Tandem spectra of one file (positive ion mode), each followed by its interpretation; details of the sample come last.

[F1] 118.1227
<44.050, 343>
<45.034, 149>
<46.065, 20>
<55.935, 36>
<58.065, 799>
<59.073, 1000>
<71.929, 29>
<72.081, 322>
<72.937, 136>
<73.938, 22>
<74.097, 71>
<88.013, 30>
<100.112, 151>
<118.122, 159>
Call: Likely N,N-Diethylethanolamine, CCN(CC)CCO (C6H15NO, [M+H]+). Class: Organonitrogen compounds.
Candidates for C6H15NO [M+H]+, with the chance of each: N,N-Diethylethanolamine, CCN(CC)CCO, p=0.80 | not listed, p=0.20
Assigned peaks: 44.050 C2H6N+ | 45.034 C2H5O+ | 58.065 C3H8N+ | 72.081 C4H10N+ | 74.097 C4H12N+ | 100.112 C6H14N+ | 118.122 C6H16NO+ (precursor)

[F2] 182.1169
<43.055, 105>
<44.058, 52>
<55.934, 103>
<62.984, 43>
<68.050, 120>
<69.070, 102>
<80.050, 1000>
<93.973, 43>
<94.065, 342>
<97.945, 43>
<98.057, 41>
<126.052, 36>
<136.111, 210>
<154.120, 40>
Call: [M+H]+ of C10H15NO2; best candidate, uncertain: 4-methyl-2-(1h-pyrrol-1-yl)pentanoic acid, CC(C)CC(C(=O)O)n1cccc1. Class: Carboxylic acids and derivatives.
Candidates for C10H15NO2 [M+H]+, with the chance of each: 4-methyl-2-(1h-pyrrol-1-yl)pentanoic acid, CC(C)CC(C(=O)O)n1cccc1, p=0.68 | 3-methyl-2-(pyrrol-1-ylmethyl)butanoic acid, CC(C)C(Cn1cccc1)C(=O)O, p=0.03 | not listed, p=0.29
Assigned peaks: 43.055 C3H7+ | 68.050 C4H6N+ | 69.070 C5H9+ | 80.050 C5H6N+ | 94.065 C6H8N+ | 136.111 C9H14N+

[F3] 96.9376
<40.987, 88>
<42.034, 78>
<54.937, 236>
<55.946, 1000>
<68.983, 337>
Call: Likely inorganic or metal-containing ion.

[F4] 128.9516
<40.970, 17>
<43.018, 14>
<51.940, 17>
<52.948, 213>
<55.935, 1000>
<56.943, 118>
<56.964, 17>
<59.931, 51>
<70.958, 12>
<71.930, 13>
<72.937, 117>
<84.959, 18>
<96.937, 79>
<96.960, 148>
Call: Likely inorganic or metal-containing ion.

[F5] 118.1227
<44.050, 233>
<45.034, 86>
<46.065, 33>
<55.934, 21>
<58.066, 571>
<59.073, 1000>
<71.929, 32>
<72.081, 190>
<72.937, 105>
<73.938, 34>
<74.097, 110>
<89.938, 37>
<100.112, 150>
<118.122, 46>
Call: Likely N,N-Diethylethanolamine, CCN(CC)CCO (C6H15NO, [M+H]+). Class: Organonitrogen compounds.
Candidates for C6H15NO [M+H]+, with the chance of each: N,N-Diethylethanolamine, CCN(CC)CCO, p=0.79 | not listed, p=0.21
Assigned peaks: 44.050 C2H6N+ | 45.034 C2H5O+ | 58.066 C3H8N+ | 72.081 C4H10N+ | 74.097 C4H12N+ | 100.112 C6H14N+ | 118.122 C6H16NO+ (precursor)

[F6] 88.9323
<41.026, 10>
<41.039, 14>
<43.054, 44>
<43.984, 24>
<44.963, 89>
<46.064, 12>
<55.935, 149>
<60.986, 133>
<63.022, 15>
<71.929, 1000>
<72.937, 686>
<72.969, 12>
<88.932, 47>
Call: Likely inorganic or metal-containing ion.

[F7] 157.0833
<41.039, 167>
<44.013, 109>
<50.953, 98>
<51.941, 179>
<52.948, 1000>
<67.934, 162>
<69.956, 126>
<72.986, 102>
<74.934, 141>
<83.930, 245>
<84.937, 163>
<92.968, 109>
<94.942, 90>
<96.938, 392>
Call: Likely inorganic or metal-containing ion.

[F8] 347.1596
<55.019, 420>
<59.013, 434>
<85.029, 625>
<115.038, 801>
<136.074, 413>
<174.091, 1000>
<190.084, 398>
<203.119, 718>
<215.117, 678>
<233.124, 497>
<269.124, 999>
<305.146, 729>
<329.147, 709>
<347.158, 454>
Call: Ion formula probably C18H23N2O5+.

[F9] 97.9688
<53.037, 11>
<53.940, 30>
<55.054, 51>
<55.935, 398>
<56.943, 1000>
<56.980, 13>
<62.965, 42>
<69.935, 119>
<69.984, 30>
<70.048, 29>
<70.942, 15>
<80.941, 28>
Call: Likely inorganic or metal-containing ion.

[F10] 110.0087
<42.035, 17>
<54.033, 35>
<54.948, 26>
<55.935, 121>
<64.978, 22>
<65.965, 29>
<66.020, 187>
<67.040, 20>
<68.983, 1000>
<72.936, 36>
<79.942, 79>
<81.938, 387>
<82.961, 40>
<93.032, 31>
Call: Likely inorganic or metal-containing ion.

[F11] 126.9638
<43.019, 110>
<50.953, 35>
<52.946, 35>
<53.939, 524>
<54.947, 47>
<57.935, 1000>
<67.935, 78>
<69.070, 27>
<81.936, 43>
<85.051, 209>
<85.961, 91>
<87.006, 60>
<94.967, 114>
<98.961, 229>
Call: Likely inorganic or metal-containing ion.

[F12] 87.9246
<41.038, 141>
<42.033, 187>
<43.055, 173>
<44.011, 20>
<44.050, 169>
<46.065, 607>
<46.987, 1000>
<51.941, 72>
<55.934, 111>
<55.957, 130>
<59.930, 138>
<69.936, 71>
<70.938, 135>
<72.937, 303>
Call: Losses from the precursor: CO to 59.930.

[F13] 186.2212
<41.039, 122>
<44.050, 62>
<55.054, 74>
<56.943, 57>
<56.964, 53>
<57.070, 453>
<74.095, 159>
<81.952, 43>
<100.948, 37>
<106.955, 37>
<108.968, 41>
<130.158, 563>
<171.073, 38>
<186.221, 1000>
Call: Ion formula probably C12H28N+. The call may need more than this one scan.
Assigned peaks: 41.039 C3H5+ | 44.050 C2H6N+ | 55.054 C4H7+ | 57.070 C4H9+ | 74.095 C4H12N+ | 130.158 C8H20N+ | 186.221 C12H28N+ (precursor)

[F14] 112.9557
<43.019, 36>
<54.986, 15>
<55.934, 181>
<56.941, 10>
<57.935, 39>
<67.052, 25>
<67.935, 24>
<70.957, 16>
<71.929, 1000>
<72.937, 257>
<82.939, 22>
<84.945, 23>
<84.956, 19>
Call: Likely inorganic or metal-containing ion.

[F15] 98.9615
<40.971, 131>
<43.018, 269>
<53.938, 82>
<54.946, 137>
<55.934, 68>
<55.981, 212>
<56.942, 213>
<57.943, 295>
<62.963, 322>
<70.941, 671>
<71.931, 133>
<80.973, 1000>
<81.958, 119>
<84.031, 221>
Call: Likely inorganic or metal-containing ion.

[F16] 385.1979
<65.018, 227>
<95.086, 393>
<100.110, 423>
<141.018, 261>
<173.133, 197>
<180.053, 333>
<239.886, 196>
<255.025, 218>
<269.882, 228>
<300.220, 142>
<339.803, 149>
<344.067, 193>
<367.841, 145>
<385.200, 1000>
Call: Ion formula probably C21H30NaO5+.

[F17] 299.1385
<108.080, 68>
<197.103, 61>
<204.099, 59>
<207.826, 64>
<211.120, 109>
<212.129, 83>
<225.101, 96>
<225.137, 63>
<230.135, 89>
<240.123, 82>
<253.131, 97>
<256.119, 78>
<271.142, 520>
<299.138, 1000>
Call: Ion formula probably C17H19N2O3+.

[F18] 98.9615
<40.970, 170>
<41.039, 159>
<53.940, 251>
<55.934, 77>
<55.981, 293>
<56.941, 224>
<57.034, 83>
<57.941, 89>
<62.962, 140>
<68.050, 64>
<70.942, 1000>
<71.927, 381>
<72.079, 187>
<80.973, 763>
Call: Likely inorganic or metal-containing ion.

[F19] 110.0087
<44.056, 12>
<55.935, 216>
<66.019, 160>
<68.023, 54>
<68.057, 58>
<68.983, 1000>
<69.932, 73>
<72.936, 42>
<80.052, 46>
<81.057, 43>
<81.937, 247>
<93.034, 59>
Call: Likely inorganic or metal-containing ion.

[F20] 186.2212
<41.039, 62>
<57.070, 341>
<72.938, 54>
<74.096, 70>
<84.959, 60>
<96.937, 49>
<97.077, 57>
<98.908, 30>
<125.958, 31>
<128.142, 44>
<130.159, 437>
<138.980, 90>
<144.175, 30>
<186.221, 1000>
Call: Ion formula probably C12H28N+. The call may need more than this one scan.
Assigned peaks: 41.039 C3H5+ | 57.070 C4H9+ | 74.096 C4H12N+ | 130.159 C8H20N+ | 144.175 C9H22N+ | 186.221 C12H28N+ (precursor)

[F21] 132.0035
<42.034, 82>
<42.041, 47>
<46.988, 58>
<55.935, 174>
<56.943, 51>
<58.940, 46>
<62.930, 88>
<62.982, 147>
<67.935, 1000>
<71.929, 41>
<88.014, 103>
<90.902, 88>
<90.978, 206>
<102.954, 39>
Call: Likely inorganic or metal-containing ion.

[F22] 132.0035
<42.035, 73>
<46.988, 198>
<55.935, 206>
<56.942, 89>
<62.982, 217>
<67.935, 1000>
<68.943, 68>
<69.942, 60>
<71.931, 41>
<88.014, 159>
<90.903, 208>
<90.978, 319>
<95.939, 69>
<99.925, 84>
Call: Likely inorganic or metal-containing ion.

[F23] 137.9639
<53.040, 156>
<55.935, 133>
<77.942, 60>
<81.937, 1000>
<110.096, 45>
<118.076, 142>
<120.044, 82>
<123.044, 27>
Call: Likely inorganic or metal-containing ion.

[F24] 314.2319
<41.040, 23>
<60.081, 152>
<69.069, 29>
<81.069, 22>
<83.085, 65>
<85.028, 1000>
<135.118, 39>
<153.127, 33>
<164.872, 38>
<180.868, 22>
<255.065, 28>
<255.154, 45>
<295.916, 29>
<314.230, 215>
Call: Candidate ion formulas, none certain: C17H32NO4+, score 0.72. Assuming C17H32NO4+: main product ions: 85.028 C4H5O2+, 83.085 C6H11+, 60.081 C3H10N+. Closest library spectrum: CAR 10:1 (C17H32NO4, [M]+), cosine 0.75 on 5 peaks; too weak to name it.

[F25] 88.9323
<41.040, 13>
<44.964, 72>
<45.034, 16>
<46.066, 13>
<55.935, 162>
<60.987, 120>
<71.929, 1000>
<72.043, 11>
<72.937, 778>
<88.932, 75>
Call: Likely inorganic or metal-containing ion.

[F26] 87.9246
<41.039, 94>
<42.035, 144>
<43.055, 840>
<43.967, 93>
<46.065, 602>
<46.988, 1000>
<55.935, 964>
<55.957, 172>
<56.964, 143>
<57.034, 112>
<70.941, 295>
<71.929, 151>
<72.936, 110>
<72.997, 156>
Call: No annotation.

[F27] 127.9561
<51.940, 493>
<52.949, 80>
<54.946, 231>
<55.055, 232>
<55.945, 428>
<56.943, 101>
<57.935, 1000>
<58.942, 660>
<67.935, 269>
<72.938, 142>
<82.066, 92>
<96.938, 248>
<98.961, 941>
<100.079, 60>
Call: Likely inorganic or metal-containing ion.

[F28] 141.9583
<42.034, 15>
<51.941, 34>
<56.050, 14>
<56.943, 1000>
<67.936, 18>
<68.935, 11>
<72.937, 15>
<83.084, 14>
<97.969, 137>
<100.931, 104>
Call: Likely inorganic or metal-containing ion.

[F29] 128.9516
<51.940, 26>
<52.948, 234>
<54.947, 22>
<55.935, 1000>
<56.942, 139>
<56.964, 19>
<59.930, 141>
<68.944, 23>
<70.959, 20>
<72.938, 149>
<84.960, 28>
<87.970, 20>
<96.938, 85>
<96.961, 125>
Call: Likely inorganic or metal-containing ion.

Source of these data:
Source: Homo sapiens
Mass spectrometer: 6545 Q-TOF LC/MS
Study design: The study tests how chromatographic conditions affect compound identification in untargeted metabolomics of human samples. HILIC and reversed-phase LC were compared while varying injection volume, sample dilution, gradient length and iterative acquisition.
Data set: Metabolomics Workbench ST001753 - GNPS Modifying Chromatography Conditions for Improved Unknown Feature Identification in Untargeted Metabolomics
